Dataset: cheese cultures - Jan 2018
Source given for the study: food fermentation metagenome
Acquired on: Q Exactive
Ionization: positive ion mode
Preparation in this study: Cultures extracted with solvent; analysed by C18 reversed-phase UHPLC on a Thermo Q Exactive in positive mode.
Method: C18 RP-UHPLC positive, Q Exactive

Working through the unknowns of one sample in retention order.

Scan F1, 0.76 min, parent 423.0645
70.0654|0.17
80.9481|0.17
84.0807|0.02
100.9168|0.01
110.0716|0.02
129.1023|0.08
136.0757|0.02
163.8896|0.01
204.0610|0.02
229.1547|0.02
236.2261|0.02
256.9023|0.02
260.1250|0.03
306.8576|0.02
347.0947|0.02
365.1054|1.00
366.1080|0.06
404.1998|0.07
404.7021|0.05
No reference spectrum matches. No formula scored well. Low-mass fragments fit 129.1023 C6H13N2O+, 70.0654 C4H8N+. Often a marker: 70.0654 (proline immonium); isomers are possible.

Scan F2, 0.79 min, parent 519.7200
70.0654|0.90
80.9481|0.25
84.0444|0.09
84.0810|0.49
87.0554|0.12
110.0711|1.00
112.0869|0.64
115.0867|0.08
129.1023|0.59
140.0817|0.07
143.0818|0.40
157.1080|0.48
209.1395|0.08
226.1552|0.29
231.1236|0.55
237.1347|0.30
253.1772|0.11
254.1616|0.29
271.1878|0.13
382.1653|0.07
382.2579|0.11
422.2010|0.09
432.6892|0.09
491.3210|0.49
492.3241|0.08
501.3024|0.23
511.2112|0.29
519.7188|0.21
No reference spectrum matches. No formula scored well. Low-mass fragments fit 157.1080 C6H13N4O+, 143.0818 C6H11N2O2+, 140.0817 C6H10N3O+, 129.1023 C6H13N2O+, 115.0867 C5H11N2O+, 112.0869 C5H10N3+, 110.0711 C5H8N3+, 87.0554 C3H7N2O+, 84.0810 C5H10N+, 84.0444 C4H6NO+, 70.0654 C4H8N+. Often a marker: 110.0711 (histidine immonium), 84.0810 (lysine or pipecolate immonium), 70.0654 (proline immonium); isomers are possible.

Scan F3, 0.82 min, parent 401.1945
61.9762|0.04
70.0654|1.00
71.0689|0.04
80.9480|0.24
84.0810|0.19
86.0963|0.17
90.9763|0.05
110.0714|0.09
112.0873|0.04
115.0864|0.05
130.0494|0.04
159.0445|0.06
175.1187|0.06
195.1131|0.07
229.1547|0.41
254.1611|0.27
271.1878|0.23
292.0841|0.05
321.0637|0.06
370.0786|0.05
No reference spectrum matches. No formula scored well. Low-mass fragments fit 115.0864 C5H11N2O+, 110.0714 C5H8N3+, 86.0963 C5H12N+, 84.0810 C5H10N+, 70.0654 C4H8N+. Often a marker: 86.0963 (leucine or isoleucine immonium), 84.0810 (lysine or pipecolate immonium), 70.0654 (proline immonium); isomers are possible.

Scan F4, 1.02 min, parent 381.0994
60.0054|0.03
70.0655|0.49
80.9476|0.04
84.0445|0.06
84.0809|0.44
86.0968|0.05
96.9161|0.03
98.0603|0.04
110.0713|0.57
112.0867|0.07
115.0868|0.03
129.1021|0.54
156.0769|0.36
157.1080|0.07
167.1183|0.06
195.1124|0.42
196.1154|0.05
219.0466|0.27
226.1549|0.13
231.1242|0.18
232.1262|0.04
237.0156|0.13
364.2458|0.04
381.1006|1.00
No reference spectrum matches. No formula scored well. Losses from the precursor: C6H10O5 to 219.0466. Low-mass fragments fit 167.1183 C9H15N2O+, 157.1080 C6H13N4O+, 156.0769 C6H10N3O2+, 129.1021 C6H13N2O+, 115.0868 C5H11N2O+, 112.0867 C5H10N3+, 110.0713 C5H8N3+, 98.0603 C5H8NO+, 86.0968 C5H12N+, 84.0809 C5H10N+, 84.0445 C4H6NO+, 70.0655 C4H8N+. Often a marker: 110.0713 (histidine immonium), 84.0809 (lysine or pipecolate immonium), 70.0655 (proline immonium); isomers are possible.

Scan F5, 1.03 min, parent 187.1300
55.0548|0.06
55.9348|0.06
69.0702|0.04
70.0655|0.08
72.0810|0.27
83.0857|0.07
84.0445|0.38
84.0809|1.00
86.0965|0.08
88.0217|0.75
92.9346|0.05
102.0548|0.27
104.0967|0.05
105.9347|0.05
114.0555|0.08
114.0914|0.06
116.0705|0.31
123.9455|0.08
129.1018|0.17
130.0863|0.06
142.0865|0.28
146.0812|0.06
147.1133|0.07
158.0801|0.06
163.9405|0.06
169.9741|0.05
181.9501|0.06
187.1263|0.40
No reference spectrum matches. No formula scored well. Low-mass fragments fit 142.0865 C7H12NO2+, 130.0863 C6H12NO2+, 116.0705 C5H10NO2+, 114.0914 C6H12NO+.

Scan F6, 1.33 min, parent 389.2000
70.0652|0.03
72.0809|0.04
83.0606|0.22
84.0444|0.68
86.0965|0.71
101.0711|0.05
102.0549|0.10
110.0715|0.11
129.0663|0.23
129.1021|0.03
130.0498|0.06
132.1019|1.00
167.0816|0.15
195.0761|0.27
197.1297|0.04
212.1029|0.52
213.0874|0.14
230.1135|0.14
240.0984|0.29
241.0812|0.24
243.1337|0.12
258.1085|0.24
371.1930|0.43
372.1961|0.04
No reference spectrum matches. Candidate ion formulas, none certain: C14H30N4NaO7+ (score 0.12, explains 93%). Low-mass fragments fit 167.0816 C8H11N2O2+, 132.1019 C6H14NO2+, 130.0498 C5H8NO3+, 129.0663 C5H9N2O2+, 110.0715 C5H8N3+, 102.0549 C4H8NO2+, 101.0711 C4H9N2O+, 86.0965 C5H12N+, 84.0444 C4H6NO+, 83.0606 C4H7N2+. Often a marker: 86.0965 (leucine or isoleucine immonium), 84.0444 (glutamate or glutamine fragment); isomers are possible.

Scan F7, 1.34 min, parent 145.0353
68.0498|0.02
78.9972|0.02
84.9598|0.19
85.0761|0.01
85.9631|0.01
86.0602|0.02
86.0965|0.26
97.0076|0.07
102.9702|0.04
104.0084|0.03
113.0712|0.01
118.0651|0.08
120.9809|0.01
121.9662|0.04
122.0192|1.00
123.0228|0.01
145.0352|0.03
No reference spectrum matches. No formula scored well.

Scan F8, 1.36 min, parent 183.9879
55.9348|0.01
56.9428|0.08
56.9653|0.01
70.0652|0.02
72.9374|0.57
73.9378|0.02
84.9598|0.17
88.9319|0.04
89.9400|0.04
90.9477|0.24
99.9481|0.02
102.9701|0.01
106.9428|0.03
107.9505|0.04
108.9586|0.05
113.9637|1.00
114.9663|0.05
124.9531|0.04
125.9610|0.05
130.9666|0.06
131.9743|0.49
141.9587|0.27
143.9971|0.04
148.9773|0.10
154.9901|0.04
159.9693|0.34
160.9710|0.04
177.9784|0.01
Likely inorganic or metal-containing ion.

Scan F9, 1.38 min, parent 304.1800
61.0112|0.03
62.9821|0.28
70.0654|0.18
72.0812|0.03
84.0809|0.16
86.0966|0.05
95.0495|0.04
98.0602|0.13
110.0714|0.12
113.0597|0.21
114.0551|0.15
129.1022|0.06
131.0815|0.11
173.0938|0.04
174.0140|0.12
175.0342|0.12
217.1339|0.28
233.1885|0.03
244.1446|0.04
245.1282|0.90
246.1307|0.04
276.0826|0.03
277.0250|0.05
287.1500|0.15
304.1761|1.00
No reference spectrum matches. No formula scored well. Low-mass fragments fit 131.0815 C5H11N2O2+, 129.1022 C6H13N2O+, 114.0551 C5H8NO2+, 113.0597 C6H9O2+, 110.0714 C5H8N3+, 98.0602 C5H8NO+, 86.0966 C5H12N+, 84.0809 C5H10N+, 70.0654 C4H8N+. Often a marker: 84.0809 (lysine or pipecolate immonium), 70.0654 (proline immonium); isomers are possible.

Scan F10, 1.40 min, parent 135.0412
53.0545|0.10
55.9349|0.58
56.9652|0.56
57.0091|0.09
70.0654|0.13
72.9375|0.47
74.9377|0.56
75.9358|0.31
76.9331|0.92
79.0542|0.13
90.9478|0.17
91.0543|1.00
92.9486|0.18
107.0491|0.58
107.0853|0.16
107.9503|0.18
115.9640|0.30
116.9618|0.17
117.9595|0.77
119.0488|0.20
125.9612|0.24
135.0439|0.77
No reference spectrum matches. No formula scored well. Low-mass fragments fit 79.0542 C6H7+.

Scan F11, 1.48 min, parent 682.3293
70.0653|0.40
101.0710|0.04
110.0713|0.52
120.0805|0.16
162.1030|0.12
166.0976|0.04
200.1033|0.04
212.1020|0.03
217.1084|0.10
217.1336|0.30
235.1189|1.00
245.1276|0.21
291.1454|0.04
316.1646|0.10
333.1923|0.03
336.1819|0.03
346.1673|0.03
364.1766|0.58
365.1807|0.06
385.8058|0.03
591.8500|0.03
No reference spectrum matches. No formula scored well. Low-mass fragments fit 120.0805 C8H10N+, 110.0713 C5H8N3+, 70.0653 C4H8N+. Often a marker: 120.0805 (phenylalanine immonium), 110.0713 (histidine immonium), 70.0653 (proline immonium); isomers are possible.

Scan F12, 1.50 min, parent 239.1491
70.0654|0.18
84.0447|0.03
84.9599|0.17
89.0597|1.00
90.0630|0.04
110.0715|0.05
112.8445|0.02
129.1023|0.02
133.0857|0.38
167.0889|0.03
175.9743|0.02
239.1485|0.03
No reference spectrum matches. No formula scored well. Low-mass fragments fit 133.0857 C6H13O3+, 89.0597 C4H9O2+, 70.0654 C4H8N+. Often a marker: 133.0857 (polyethylene glycol unit), 89.0597 (polyethylene glycol unit), 70.0654 (proline immonium); isomers are possible.

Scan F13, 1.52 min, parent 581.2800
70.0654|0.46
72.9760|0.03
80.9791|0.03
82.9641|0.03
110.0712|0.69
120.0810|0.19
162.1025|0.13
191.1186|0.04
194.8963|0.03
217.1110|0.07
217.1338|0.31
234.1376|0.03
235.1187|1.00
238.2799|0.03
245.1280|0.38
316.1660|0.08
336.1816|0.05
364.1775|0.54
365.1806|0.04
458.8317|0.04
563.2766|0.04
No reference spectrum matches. No formula scored well. Low-mass fragments fit 162.1025 C9H12N3+, 120.0810 C8H10N+, 110.0712 C5H8N3+, 70.0654 C4H8N+. Often a marker: 120.0810 (phenylalanine immonium), 110.0712 (histidine immonium), 70.0654 (proline immonium); isomers are possible.

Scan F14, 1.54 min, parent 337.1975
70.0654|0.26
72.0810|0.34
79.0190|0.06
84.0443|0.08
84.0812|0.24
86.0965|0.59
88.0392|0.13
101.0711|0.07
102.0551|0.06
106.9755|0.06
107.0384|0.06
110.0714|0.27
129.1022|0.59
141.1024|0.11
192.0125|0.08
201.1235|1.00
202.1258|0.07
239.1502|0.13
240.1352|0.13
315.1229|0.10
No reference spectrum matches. No formula scored well. Low-mass fragments fit 141.1024 C7H13N2O+, 129.1022 C6H13N2O+, 110.0714 C5H8N3+, 102.0551 C4H8NO2+, 101.0711 C4H9N2O+, 88.0392 C3H6NO2+, 86.0965 C5H12N+, 84.0812 C5H10N+, 84.0443 C4H6NO+, 72.0810 C4H10N+, 70.0654 C4H8N+. Often a marker: 110.0714 (histidine immonium), 86.0965 (leucine or isoleucine immonium), 84.0812 (lysine or pipecolate immonium); isomers are possible.

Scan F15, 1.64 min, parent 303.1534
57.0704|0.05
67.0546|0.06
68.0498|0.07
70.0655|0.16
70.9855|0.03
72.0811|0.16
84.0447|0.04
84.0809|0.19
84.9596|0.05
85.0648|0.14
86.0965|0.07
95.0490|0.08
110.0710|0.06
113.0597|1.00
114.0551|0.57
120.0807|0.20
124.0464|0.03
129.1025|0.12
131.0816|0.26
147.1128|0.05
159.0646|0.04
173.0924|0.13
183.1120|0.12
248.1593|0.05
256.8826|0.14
Likely CC(=O)NC(CCCN(O)C(=O)C=C(C)CCO)C(=O)O (C13H22N2O6, [M+H]+).
Structure candidates for C13H22N2O6 [M+H]+, most likely first: CC(=O)NC(CCCN(O)C(=O)C=C(C)CCO)C(=O)O 0.72; not listed 0.28
Annotated peaks: 183.1120 = C9H15N2O2+ (loss of C4H8O4); 173.0924 = C7H13N2O3+ (loss of C6H10O3); 159.0646 = C7H11O4+ (loss of C6H12N2O2); 147.1128 = C6H15N2O2+ (loss of C7H8O4); 131.0816 = C5H11N2O2+ (loss of C8H12O4); 129.1025 = C6H13N2O+ (loss of C7H10O5); 120.0807 = C8H10N+ (loss of C5H13NO6); 114.0551 = C5H8NO2+ (loss of C8H15NO4); 113.0597 = C6H9O2+ (piece *C(=O)C=C(C)CCO); 95.0490 = C6H7O+; 86.0965 = C5H12N+; 85.0648 = C5H9O+ (piece *C=C(C)CCO); 84.0809 = C5H10N+; 72.0811 = C4H10N+; 70.0655 = C4H8N+; 68.0498 = C4H6N+; 67.0546 = C5H7+; 57.0704 = C4H9+
